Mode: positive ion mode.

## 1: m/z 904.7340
(337.2725 2.8) [C21H37O3+], (559.4792 3.8), (573.4831 3.4), (583.4691 6.9) [C38H63O4+], (585.4821 7.9), (595.4801 9.9) [C35H65NO6+•], (597.4882 17.1) [C39H65O4+], (597.5216 3.0) [C40H69O3+], (599.5053 7.8) [C39H67O4+], (822.6638 2.6) [C52H88NO6+ loss of C6H10], (875.7305 2.4), (887.7645 3.6), (892.7121 12.0), (904.7329 100.0) [C58H98NO6+ precursor]
What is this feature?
Tentative composition C58H98NO6+. Estimated probability 0.76. Retention time: 582 s.

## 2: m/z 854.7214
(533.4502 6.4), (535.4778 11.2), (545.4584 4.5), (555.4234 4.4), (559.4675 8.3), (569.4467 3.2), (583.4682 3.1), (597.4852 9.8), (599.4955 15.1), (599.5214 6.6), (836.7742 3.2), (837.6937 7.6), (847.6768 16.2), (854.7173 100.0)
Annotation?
Precursor loses NH3 to 837.6937. No confident formula. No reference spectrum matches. Retention time: 586 s.

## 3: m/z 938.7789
(341.3065 3.4) [C21H41O3+], (617.5146 4.6) [C39H69O5+], (625.5168 9.0) [C41H69O4+], (625.5519 2.4), (627.5347 55.9) [C41H71O4+], (651.5261 4.0), (921.7535 19.5) [C59H101O7+ loss of NH3], (938.7853 100.0) [C59H104NO7+ precursor]
Which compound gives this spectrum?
Tentative composition C59H104NO7+. Retention time: 598 s.

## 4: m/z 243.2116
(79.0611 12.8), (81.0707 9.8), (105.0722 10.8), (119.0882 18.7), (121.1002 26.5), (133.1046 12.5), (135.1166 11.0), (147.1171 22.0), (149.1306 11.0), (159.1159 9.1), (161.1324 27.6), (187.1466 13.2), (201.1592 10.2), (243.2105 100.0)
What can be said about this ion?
Composition C18H27+; not identified further. This scan alone may not settle the call. Retention time: 634 s.

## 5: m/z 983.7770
(59.0640 4.1), (789.6167 4.1) [C50H81N2O5+], (898.6968 14.6) [C58H92NO6+ loss of C5H11N], (898.7462 2.2), (901.7190 2.5) [C61H93N2O3+ loss of C2H10O3], (923.7094 21.2) [C61H95O6+ loss of C2H8N2], (923.7481 3.7) [C62H99O5+ loss of CH4N2O], (925.6649 2.9), (925.7182 8.1) [C60H95NO6+•], (936.6960 4.4), (983.7852 100.0) [C63H103N2O6+ precursor]
What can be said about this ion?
Tentative composition C63H103N2O6+. Another ion of the same compound would help confirm this. Estimated probability 0.63. Retention time: 588 s.

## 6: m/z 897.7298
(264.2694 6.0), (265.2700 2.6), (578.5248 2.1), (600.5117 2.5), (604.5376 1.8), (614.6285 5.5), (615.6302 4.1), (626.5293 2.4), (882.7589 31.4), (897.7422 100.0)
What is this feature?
Composition C55H102KO6+; not identified further. Another ion of the same compound would help confirm this. Retention time: 637 s.

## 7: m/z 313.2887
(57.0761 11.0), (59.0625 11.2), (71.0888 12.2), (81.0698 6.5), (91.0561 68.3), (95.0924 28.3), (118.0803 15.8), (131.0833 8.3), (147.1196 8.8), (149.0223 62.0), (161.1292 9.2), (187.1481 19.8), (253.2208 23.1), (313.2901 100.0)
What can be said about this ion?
Tentative composition C23H37+. This scan alone may not settle the call. Retention time: 634 s.

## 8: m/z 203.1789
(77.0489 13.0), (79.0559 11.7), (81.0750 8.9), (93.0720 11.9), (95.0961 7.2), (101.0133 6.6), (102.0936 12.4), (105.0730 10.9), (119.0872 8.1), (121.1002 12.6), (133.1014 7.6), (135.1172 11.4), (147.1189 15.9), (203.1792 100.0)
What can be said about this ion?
Composition C15H23+; not identified further. Retention time: 641 s.

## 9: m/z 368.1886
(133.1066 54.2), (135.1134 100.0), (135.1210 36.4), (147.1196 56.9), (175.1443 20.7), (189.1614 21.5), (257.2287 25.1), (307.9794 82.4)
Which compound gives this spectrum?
Tentative composition C19H30NO4S+. Some main peaks are unassigned, so the spectrum may be mixed. Retention time: 634 s.

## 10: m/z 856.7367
(337.2757 2.1) [C21H37O3+], (535.4683 4.5), (557.4575 3.3) [C36H61O4+], (559.4703 10.4) [C36H63O4+], (561.4863 11.6) [C36H65O4+], (563.5013 4.0) [C36H67O4+], (585.4858 2.8) [C38H65O4+], (597.4850 5.7) [C39H65O4+], (599.5020 13.5) [C39H67O4+], (601.5156 22.4), (838.8013 1.6), (839.7040 9.3), (849.6922 9.5), (856.7360 100.0) [C54H98NO6+ precursor]
Annotation?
Composition C54H98NO6+; not identified further. Estimated probability 1.00. Retention time: 596 s.

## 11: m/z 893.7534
(239.2355 1.3), (265.2513 0.9), (313.2706 0.7), (549.4860 1.2), (551.5013 12.0), (577.5175 15.4), (589.5132 0.8), (623.4985 0.7) [C39H68NaO4+], (828.6548 0.8), (890.9101 0.6), (890.9405 0.8), (893.7546 100.0) [C56H102NaO6+ precursor]
What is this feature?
Tentative composition C56H102NaO6+. Retention time: 632 s.

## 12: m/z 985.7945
(59.0642 5.5), (900.7133 51.8) [C58H94NO6+ loss of C5H11N], (925.5999 2.6), (925.7169 12.2) [C60H95NO6+•], (925.7536 4.2), (927.7265 17.0) [C60H97NO6+•], (985.7933 100.0) [C63H105N2O6+ precursor]
What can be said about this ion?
Tentative composition C63H105N2O6+. Another ion of the same compound would help confirm this. Estimated probability 0.86. Retention time: 598 s.

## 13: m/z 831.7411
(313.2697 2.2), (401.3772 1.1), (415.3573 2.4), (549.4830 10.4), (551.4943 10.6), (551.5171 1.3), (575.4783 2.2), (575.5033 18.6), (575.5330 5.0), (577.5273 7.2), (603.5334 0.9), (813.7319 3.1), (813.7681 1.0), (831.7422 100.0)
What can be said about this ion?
Tentative composition C53H99O6+. Another ion of the same compound would help confirm this. Retention time: 622 s.

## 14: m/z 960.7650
(601.5247 12.0), (603.4082 2.2) [C39H55O5+], (615.4813 2.3) [C42H63O3+], (647.5059 12.9) [C43H67O4+], (649.5108 23.5) [C42H67NO4+•], (651.5280 3.5), (673.5162 2.2) [C45H69O4+], (900.7610 5.7), (925.7884 28.4), (943.7456 7.2) [C61H99O7+ loss of NH3], (943.7938 2.3), (943.8080 5.2), (943.8405 2.3), (960.7791 100.0)
What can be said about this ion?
Tentative composition C61H102NO7+. Another ion of the same compound would help confirm this. Estimated probability 0.65. Retention time: 582 s.

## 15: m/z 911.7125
(59.0642 3.1), (263.2338 3.0) [C16H32NaO+], (571.4742 5.3) [C37H63O4+], (573.4854 52.8), (575.5012 6.8), (599.4985 41.6) [C37H68NaO4+], (669.4888 2.4) [C43H66NaO4+], (835.7065 2.5), (853.7172 5.6), (911.7093 100.0) [C58H96NaO6+ precursor]
Which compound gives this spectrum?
Tentative composition C58H96NaO6+. Estimated probability 0.68. Retention time: 597 s.

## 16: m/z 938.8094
(577.5108 3.7) [C36H67NO4+•], (591.5333 12.5) [C38H71O4+], (593.5549 6.3), (617.5495 13.9) [C40H73O4+], (625.5282 4.6), (627.5315 3.0) [C41H71O4+], (634.6502 4.2) [C42H84NO2+], (639.5359 3.0) [C42H71O4+], (641.5566 3.4), (649.5167 5.0), (920.8882 3.4), (921.7856 11.0) [C60H105O6+ loss of NH3], (931.7706 32.8), (938.8146 100.0) [C60H108NO6+ precursor]
Identity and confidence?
Tentative composition C60H108NO6+. Estimated probability 0.79. Retention time: 633 s.

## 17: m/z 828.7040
(519.4413 6.8) [C33H59O4+], (521.4578 5.9) [C33H61O4+], (529.4142 5.0) [C33H55NO4+•], (531.4394 4.9) [C34H59O4+], (547.4724 5.3) [C35H63O4+], (561.4987 5.6), (569.4634 5.6), (571.4707 4.6) [C37H63O4+], (573.4842 15.3), (599.5024 15.3) [C39H67O4+], (769.4726 6.5), (810.7682 18.9), (811.6839 13.6) [C52H91O6+ loss of NH3], (828.7047 100.0) [C52H94NO6+ precursor]
Which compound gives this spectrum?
Tentative composition C52H94NO6+. Estimated probability 0.87. Retention time: 581 s.

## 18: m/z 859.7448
(59.0641 5.4), (545.4752 2.4) [C32H65O6+], (547.4719 25.4), (560.4827 4.1) [C36H64O4+•], (562.4796 3.8), (573.4836 23.9) [C32H65N2O6+], (599.5092 9.6), (599.5316 4.0) [C39H69NO3+•], (601.5181 12.3), (602.5013 2.8) [C37H66N2O4+•], (781.5710 3.3), (842.7299 5.2), (857.0454 3.5), (859.7462 100.0) [C53H99N2O6+ precursor]
What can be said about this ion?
Tentative composition C53H99N2O6+. Another ion of the same compound would help confirm this. Estimated probability 0.72. Retention time: 594 s.

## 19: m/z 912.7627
(339.2896 2.7) [C21H39O3+], (577.5156 7.2), (599.5072 4.7) [C39H67O4+], (601.5168 54.2) [C39H69O4+], (603.5349 40.5) [C39H71O4+], (613.4832 3.5) [C39H65O5+], (615.4957 2.9) [C39H67O5+], (625.5181 9.9) [C41H69O4+], (895.7343 17.6) [C57H99O7+ loss of NH3], (912.7610 100.0) [C57H102NO7+ precursor]
Best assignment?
Tentative composition C57H102NO7+. Retention time: 590 s.

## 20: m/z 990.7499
(195.0366 8.2), (596.4931 4.8), (645.4993 58.3) [C39H67NO6+•], (669.4935 30.6), (796.6092 46.3), (796.6502 100.0) [C50H86NO6+], (797.0626 11.1), (865.5463 28.9), (895.4838 5.9), (909.5551 29.7), (955.6026 48.7), (973.7128 12.3)
Identity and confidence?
Tentative composition C65H100NO6+. This scan alone may not settle the call. Estimated probability 0.71. Retention time: 581 s.

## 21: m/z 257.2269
(67.0529 5.7), (81.0692 4.2) [C6H9+], (93.0709 3.6) [C7H9+], (109.1007 8.7) [C8H13+], (119.0842 5.0), (133.1037 6.4), (145.0990 6.2), (147.1140 10.2), (149.1329 6.6) [C11H17+], (161.1336 19.9) [C12H17+ loss of C7H12], (175.1483 10.9) [C13H19+ loss of C6H10], (197.0439 5.2), (215.1477 5.5), (257.2256 100.0) [C19H29+ precursor]
What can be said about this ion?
Tentative composition C19H29+. This scan alone may not settle the call. Estimated probability 0.88. Retention time: 634 s.

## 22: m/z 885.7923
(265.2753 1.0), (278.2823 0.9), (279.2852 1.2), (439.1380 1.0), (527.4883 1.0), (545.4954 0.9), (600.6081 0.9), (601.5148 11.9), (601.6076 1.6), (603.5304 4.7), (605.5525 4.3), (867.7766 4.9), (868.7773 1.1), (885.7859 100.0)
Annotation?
Tentative composition C57H105O6+. This scan alone may not settle the call. Retention time: 639 s.

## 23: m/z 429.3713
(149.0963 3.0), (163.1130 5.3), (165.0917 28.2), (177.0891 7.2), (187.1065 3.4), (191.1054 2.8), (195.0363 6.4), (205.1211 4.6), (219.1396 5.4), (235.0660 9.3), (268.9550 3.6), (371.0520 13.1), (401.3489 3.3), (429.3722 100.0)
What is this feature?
Likely formula C29H48O2 ([M+H]+, ion C29H49O2+). Retention time: 611 s.

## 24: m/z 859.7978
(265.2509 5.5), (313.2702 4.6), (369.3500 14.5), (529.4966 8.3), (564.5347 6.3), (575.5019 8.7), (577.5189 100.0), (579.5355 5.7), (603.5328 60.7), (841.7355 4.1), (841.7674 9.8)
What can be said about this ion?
Tentative composition C55H104NO5+. What was isolated is the M+1 isotope of that ion. Estimated probability 0.51. Retention time: 636 s.

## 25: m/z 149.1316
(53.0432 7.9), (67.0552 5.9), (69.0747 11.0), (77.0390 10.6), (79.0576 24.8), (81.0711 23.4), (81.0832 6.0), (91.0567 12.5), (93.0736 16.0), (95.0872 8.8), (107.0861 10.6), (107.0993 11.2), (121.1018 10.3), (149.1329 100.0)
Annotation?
Composition C11H17+; not identified further. Retention time: 641 s.

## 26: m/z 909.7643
(59.0643 5.3), (261.2141 0.8), (263.2354 1.0), (597.4857 16.0), (599.5052 11.7) [C39H67O4+], (601.5233 1.1), (612.5004 0.7) [C39H66NO4+], (624.5192 0.7) [C37H70NO6+], (824.6816 2.0) [C52H90NO6+ loss of C5H11N], (877.7241 0.9), (892.6938 0.8), (906.8675 1.0), (909.7607 100.0) [C57H101N2O6+ precursor]
Identity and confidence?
Tentative composition C57H101N2O6+. Another ion of the same compound would help confirm this. Estimated probability 0.78. Retention time: 590 s.

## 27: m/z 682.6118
(135.1176 5.5) [C10H15+], (161.1414 7.5), (175.1487 9.7) [C13H19+], (243.2128 11.5), (261.2529 4.7), (367.3326 16.0), (369.3515 100.0) [C27H45+], (385.3503 8.6), (665.4652 7.6), (682.6111 53.6) [C45H80NO3+ precursor]
Best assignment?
[M+NH4]+ of CE 18:2;O, C45H76O3. This scan alone may not settle the call. Estimated probability 0.91. Retention time: 589 s.

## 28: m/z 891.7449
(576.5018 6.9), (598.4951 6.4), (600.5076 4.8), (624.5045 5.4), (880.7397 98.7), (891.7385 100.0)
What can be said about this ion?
Tentative composition C58H99O6+. This scan alone may not settle the call. Retention time: 623 s.

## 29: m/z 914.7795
(601.5169 9.9) [C39H69O4+], (603.5339 100.0) [C39H71O4+], (605.5499 14.4) [C39H73O4+], (615.5005 5.3) [C39H67O5+], (897.7510 21.0) [C57H101O7+ loss of NH3], (901.7230 29.9)
Identity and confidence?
Tentative composition C57H104NO7+. Retention time: 602 s.

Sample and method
Species named by the depositors: Homo sapiens/Rattus norvegicus
Run details: method: QTOF positive mode
Study: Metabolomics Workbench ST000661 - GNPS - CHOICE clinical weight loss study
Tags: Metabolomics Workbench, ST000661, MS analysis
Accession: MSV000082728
